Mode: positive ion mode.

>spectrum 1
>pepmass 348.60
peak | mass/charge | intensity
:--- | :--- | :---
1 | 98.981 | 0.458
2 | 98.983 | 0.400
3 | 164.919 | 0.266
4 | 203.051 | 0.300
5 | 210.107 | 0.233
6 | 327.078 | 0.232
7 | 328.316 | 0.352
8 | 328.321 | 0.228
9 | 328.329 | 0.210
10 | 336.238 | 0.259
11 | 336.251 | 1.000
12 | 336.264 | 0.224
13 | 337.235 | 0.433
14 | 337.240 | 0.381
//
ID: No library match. No confident formula. Eluted at 774 s.

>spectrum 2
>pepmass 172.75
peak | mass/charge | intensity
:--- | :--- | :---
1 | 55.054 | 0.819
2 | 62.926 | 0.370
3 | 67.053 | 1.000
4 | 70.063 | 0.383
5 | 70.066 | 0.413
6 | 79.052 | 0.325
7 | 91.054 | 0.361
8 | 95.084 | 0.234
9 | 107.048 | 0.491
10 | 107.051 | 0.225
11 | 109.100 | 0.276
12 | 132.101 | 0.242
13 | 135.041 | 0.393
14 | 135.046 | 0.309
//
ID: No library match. No confident formula. Eluted at 775 s.

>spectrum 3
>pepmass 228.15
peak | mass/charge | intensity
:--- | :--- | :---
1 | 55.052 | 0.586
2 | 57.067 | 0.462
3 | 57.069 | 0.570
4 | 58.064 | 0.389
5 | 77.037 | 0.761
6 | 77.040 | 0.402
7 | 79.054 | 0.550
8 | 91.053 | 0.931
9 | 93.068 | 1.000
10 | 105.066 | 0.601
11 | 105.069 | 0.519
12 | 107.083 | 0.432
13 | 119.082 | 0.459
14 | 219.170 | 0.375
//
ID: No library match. No confident formula. Eluted at 775 s.

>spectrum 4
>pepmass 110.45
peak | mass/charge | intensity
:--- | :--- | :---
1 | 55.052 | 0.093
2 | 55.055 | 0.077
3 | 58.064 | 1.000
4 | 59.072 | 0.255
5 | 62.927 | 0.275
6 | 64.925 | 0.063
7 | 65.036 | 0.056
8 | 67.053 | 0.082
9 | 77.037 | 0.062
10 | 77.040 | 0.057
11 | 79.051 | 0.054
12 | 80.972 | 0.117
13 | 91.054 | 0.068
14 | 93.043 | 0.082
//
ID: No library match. No confident formula. Eluted at 775 s.

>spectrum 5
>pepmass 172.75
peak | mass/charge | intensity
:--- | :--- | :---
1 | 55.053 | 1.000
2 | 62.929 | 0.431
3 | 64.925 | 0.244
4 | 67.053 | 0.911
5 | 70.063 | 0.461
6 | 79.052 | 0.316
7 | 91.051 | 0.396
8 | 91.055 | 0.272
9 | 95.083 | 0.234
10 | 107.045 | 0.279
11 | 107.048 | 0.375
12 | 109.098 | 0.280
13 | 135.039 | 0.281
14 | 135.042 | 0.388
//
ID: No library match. No confident formula. Eluted at 775 s.

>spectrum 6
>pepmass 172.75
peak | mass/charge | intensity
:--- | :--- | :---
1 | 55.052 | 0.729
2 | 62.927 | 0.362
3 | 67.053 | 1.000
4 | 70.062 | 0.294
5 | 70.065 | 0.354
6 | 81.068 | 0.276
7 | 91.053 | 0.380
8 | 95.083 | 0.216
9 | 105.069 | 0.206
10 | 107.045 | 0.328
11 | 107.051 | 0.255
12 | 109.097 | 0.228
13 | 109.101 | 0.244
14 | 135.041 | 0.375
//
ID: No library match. No confident formula. Eluted at 776 s.

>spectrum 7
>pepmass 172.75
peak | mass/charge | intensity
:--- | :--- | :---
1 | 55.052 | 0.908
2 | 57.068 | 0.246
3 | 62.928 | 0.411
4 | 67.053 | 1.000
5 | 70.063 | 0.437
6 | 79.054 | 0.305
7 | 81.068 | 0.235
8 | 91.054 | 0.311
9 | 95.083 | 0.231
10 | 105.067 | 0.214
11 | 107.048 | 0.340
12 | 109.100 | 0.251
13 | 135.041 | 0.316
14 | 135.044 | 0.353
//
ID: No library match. No confident formula. Eluted at 777 s.

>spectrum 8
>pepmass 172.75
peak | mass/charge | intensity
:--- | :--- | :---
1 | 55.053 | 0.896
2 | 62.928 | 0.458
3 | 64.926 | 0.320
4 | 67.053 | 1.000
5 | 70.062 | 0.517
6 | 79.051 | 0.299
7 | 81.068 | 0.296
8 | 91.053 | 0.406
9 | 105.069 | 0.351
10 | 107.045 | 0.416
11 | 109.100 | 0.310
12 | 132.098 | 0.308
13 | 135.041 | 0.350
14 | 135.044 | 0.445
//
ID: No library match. No confident formula. Eluted at 777 s.

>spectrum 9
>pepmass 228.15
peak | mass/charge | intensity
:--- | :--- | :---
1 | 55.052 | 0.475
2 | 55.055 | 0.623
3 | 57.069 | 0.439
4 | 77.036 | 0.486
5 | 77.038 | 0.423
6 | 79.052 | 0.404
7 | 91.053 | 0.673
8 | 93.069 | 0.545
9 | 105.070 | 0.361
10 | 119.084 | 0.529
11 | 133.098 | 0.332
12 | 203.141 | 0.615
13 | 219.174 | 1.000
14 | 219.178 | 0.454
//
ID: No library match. No confident formula. Fragments with one fitting formula: 105.070 C8H9+, 77.038 C6H5+, 55.055 C4H7+. Eluted at 777 s.

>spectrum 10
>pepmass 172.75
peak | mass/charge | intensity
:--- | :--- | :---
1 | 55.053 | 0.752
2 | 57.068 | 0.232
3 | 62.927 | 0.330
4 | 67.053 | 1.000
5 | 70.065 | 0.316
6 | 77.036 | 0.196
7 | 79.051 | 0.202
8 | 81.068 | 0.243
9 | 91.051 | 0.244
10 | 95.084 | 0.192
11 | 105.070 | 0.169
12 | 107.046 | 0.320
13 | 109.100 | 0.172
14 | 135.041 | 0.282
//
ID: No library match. No confident formula. Eluted at 778 s.

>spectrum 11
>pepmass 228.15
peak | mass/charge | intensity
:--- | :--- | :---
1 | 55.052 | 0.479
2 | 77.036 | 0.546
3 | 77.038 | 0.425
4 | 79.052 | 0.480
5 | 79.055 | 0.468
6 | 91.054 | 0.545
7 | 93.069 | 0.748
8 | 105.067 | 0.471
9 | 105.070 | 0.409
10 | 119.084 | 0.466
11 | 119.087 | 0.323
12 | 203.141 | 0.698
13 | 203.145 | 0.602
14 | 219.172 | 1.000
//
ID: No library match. No confident formula. Fragments with one fitting formula: 105.070 C8H9+, 91.054 C7H7+, 79.055 C6H7+, 77.038 C6H5+. Possible markers: 91.054 (benzyl or tropylium). Eluted at 778 s.

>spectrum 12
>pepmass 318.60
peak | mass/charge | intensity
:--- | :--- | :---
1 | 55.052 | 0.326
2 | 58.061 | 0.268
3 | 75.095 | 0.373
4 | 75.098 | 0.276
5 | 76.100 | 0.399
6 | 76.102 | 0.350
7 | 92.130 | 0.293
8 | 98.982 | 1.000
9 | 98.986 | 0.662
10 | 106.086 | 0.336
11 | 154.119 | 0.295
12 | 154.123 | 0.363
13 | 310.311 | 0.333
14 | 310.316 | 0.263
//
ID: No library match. No confident formula. Eluted at 778 s.

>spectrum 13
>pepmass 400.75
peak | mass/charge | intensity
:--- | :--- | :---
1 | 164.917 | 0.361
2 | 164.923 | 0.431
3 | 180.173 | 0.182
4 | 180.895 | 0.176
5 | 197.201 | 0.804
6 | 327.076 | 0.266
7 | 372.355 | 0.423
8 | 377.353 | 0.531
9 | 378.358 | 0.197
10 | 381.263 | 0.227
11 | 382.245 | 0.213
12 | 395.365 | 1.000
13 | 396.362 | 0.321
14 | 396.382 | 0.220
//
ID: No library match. No confident formula. Eluted at 778 s.

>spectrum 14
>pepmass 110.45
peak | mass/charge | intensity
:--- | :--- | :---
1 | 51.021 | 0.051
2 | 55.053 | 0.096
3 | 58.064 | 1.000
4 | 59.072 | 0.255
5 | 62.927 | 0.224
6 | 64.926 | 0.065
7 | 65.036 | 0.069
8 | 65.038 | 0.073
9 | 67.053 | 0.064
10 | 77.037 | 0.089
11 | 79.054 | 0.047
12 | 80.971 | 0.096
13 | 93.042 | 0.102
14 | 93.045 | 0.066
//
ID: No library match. No confident formula. Eluted at 779 s.

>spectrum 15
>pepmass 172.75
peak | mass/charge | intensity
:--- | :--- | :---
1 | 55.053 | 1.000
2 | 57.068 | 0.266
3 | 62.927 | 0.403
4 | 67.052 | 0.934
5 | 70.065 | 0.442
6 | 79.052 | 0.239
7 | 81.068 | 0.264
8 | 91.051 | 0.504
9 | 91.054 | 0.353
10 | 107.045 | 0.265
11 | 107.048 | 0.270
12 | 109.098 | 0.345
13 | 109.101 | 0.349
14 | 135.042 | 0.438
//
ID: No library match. No confident formula. Eluted at 779 s.

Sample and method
Source given for the study: Water
Sample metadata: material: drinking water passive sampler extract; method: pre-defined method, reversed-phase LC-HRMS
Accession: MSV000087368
